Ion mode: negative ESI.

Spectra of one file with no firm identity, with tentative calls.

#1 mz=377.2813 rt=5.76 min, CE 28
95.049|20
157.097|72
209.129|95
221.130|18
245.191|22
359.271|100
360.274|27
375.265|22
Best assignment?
Best ion formula, uncertain: C22H37N2O3-. This ion alone may not settle the call.

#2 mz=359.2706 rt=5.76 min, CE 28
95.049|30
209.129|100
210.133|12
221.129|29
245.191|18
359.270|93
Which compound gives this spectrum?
Best ion formula, uncertain: C22H35N2O2-.

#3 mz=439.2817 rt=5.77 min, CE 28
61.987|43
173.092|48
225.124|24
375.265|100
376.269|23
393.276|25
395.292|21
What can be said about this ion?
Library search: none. Formula: undetermined. Losses from the precursor: CO2 to 395.292, CH2O2 to 393.276, CH2O2 + H2O to 375.265.

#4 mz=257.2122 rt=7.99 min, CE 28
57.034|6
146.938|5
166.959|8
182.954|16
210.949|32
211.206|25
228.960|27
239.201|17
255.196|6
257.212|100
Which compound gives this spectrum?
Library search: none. Formula: undetermined. Losses from the precursor: H2O to 239.201, CH2O2 to 211.206.

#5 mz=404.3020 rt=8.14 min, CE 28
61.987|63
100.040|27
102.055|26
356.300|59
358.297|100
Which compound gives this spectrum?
Best ion formula, uncertain: C21H42NO6-.

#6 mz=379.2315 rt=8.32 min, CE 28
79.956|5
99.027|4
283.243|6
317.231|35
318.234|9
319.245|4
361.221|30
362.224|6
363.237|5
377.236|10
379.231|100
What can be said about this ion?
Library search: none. Candidate ion formulas, none certain: C22H35O3S- 0.22. Losses from the precursor: H2O to 361.221.

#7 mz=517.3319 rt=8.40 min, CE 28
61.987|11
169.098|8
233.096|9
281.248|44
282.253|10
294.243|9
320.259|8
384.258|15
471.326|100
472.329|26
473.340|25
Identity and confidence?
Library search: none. Candidate ion formulas, none certain: C26H49N2O6S- 0.18. Losses from the precursor: CH2O2 to 471.326. Low-mass fragments fit 169.098 C8H13N2O2-.

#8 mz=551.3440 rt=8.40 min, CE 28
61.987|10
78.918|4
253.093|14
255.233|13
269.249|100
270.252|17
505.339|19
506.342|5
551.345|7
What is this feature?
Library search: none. Candidate ion formulas, none certain: C27H51O11- 0.45. Losses from the precursor: CH2O2 to 505.339.

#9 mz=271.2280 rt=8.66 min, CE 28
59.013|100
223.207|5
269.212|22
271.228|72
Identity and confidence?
Best ion formula, uncertain: C16H31O3-.

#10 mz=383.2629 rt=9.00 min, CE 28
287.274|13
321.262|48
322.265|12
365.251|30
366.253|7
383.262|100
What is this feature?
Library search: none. Candidate ion formulas, none certain: C22H39O3S- 0.47. Losses from the precursor: H2O to 365.251.

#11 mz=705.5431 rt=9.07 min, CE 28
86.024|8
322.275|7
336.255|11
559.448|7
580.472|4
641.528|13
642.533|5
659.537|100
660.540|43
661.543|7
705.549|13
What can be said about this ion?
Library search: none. Formula: undetermined. Losses from the precursor: CH2O2 to 659.537, CH2O2 + H2O to 641.528.

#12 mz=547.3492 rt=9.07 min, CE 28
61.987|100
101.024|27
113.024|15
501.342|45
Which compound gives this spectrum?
Best ion formula, uncertain: C29H47N4O6-.

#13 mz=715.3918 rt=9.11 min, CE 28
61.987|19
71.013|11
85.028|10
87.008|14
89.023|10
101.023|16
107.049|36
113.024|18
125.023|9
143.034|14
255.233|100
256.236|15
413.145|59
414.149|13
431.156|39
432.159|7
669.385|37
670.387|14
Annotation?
Best ion formula, uncertain: C36H59O14-.

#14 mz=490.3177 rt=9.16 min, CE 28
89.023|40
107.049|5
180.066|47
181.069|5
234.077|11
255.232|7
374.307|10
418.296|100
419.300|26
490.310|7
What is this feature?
Best ion formula, uncertain: C28H44NO6-. This ion alone may not settle the call.

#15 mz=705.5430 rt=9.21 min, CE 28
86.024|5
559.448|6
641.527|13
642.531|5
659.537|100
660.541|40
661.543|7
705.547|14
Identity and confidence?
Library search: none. Formula: undetermined. Losses from the precursor: CH2O2 to 659.537, CH2O2 + H2O to 641.527.

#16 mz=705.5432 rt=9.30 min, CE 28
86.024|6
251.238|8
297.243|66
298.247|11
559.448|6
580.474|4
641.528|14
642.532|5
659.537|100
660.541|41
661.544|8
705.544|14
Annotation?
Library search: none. Formula: undetermined. Losses from the precursor: CH2O2 to 659.537, CH2O2 + H2O to 641.528.

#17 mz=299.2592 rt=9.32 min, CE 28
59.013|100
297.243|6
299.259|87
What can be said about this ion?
Best ion formula, uncertain: C18H35O3-.

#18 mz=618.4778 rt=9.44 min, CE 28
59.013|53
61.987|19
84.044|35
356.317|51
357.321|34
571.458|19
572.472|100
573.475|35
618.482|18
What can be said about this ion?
Best ion formula, uncertain: C34H68NO6S-. A better scan would help confirm this.

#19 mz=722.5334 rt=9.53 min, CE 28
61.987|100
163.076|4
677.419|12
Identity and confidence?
Best ion formula, uncertain: C38H77NO9P-.

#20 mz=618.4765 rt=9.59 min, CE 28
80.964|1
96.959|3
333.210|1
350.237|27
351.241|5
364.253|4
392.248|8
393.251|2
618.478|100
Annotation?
Best ion formula, uncertain: C34H68NO6S-. Likely class: Fatty Acyls.

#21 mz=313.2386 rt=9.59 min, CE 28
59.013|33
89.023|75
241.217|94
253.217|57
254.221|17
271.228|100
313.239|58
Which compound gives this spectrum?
Best ion formula, uncertain: C18H33O4-. A better scan would help confirm this.

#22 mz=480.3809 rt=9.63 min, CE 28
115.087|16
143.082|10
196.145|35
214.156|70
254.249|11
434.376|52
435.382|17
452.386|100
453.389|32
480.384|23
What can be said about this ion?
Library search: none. Candidate ion formulas, none certain: C27H50N3O4- 0.28. Losses from the precursor: CO to 452.386, CH2O2 to 434.376. Low-mass fragments fit 143.082 C6H11N2O2-.

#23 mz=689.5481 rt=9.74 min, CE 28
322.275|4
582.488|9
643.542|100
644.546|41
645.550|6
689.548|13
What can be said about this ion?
Reads as inorganic or metal-containing ion.

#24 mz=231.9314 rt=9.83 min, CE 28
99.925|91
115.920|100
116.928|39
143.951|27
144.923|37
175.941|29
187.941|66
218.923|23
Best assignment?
Reads as inorganic or metal-containing ion.

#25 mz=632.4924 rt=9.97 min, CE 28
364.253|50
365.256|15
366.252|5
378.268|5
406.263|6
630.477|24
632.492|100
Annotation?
Likely formula C35H71NO6S ([M-H]-, ion C35H70NO6S-).
Ranked candidates for C35H71NO6S [M-H]-: CC(C)CCCCCCCCCCCCC(O)C(CS(=O)(=O)O)NC(=O)CC(O)CCCCCCCCCCCC(C)C (in silico) 0.19; none of these 0.81
